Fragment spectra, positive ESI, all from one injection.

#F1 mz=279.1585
149.0232 [100] (C8H5O3+)
Interpretation: Likely formula C16H22O4 ([M+H]+, ion C16H23O4+). A better scan would help confirm this. Confidence 0.86. Observed at 25.3 min.
Possible structures for C16H22O4 [M+H]+ (probability): Dibutyl phthalate, CCCCOC(=O)c1ccccc1C(=O)OCCCC, p=29%; Diisobutyl phthalate, CC(C)COC(=O)c1ccccc1C(=O)OCC(C)C, p=4%; Octyl hydrogen phthalate, CCCCCCCCOC(=O)c1ccccc1C(=O)O, p=4%; not listed, p=63%

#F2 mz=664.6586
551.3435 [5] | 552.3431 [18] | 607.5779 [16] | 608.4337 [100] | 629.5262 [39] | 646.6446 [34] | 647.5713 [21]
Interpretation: Best ion formula, uncertain: C43H86NO3+. A better scan would help confirm this. Much of the strong signal is not assigned to this ion. Observed at 25.4 min.

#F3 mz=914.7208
311.2875 [17] | 569.5013 [23] | 593.5173 [8] | 595.5129 [100] (C43H65N+•) | 597.4990 [6] | 615.5255 [6] | 617.5615 [6] | 621.5037 [8] (C45H65O+) | 643.4923 [9] (C40H67O6+) | 879.7942 [6] | 897.7813 [48]
Interpretation: Best ion formula, uncertain: C59H96NO6+. Confidence 0.84. Observed at 25.4 min.

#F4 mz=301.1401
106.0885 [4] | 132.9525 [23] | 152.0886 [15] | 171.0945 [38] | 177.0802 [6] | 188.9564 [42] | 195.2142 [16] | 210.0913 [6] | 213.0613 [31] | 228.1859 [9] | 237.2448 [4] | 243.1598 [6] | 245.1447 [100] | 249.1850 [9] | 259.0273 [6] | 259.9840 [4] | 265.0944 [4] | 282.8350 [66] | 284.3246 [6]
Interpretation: Best ion formula, uncertain: C16H22NaO4+. A better scan would help confirm this. Observed at 25.6 min.

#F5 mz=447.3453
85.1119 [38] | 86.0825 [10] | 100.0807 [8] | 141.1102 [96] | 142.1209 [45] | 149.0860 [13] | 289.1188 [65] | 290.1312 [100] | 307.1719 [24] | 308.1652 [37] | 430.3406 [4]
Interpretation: Best ion formula, uncertain: C28H47O4+. A better scan would help confirm this. Much of the strong signal is not assigned to this ion. Observed at 25.6 min.

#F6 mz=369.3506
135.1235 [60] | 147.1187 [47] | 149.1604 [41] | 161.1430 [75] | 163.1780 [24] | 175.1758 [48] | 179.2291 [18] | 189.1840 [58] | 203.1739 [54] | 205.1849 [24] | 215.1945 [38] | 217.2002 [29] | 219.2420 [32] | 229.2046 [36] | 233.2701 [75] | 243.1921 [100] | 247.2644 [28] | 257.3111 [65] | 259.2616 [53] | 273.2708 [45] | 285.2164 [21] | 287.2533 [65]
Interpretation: Best ion formula, uncertain: C27H45+. A better scan would help confirm this. Much of the strong signal is not assigned to this ion. Observed at 25.6 min.

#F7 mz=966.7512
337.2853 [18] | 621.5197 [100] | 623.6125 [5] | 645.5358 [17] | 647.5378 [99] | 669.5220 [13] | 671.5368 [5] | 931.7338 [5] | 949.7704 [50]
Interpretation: Best ion formula, uncertain: C63H100NO6+. Observed at 25.7 min.

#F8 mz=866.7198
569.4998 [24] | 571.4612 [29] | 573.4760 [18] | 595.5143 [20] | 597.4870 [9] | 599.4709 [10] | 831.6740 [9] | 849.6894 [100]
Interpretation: Best ion formula, uncertain: C55H96NO6+. Observed at 25.7 min.

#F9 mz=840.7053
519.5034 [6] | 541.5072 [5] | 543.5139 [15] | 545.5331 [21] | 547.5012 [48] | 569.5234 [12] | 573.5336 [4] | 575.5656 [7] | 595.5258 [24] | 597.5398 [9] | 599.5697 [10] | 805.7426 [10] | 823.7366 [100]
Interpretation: Best ion formula, uncertain: C53H94NO6+. A better scan would help confirm this. Much of the strong signal is not assigned to this ion. Observed at 25.8 min.

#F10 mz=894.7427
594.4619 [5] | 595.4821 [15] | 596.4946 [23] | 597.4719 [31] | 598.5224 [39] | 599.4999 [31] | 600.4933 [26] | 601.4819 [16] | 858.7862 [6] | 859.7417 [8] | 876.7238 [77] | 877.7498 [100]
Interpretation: Best ion formula, uncertain: C57H98NO6+. What was isolated is the M+2 isotope of that ion. Observed at 25.9 min.

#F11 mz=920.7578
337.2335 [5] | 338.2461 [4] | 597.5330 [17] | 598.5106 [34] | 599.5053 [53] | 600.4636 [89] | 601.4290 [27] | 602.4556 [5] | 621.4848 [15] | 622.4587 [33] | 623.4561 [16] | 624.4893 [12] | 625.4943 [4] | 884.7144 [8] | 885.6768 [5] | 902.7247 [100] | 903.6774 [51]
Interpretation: Best ion formula, uncertain: C59H100NO6+. What was isolated is the M+2 isotope of that ion. Confidence 0.67. Observed at 26.1 min.

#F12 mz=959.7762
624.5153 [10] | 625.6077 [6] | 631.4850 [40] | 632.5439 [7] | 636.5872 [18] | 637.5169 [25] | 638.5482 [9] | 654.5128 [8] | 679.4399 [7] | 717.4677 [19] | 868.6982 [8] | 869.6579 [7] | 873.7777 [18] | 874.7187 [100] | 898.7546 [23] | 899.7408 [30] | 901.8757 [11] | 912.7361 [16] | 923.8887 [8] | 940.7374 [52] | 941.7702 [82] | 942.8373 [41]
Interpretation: Best ion formula, uncertain: C54H108N2O9P+. Observed at 26.1 min.

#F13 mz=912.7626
95.0854 [8] (C7H11+) | 109.1007 [6] (C8H13+) | 121.1011 [5] (C9H13+) | 123.1166 [5] (C9H15+) | 135.1164 [7] (C10H15+) | 263.2368 [8] (C18H31O+) | 265.2527 [7] (C18H33O+) | 601.5180 [100] (C39H69O4+)
Interpretation: Best ion formula, uncertain: C57H102NO7+. Observed at 26.2 min.

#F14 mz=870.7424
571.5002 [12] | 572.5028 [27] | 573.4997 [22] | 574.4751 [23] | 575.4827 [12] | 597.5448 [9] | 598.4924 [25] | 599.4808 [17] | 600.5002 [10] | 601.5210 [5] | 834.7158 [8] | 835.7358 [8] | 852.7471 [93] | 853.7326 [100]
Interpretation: Best ion formula, uncertain: C55H98NO6+. What was isolated is the M+2 isotope of that ion. Observed at 26.2 min.

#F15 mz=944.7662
597.6578 [6] | 599.4697 [100] (C41H61NO2+•) | 600.3065 [5] | 623.4829 [4] | 625.5005 [4] | 647.4912 [27] (C42H65NO4+•) | 927.7148 [42]
Interpretation: Best ion formula, uncertain: C61H102NO6+. Confidence 0.79. Observed at 26.3 min.

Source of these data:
Source: Homo sapiens
Method: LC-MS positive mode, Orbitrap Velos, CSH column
Extract: modified Folch chloroform/methanol
Material: plasma
Title: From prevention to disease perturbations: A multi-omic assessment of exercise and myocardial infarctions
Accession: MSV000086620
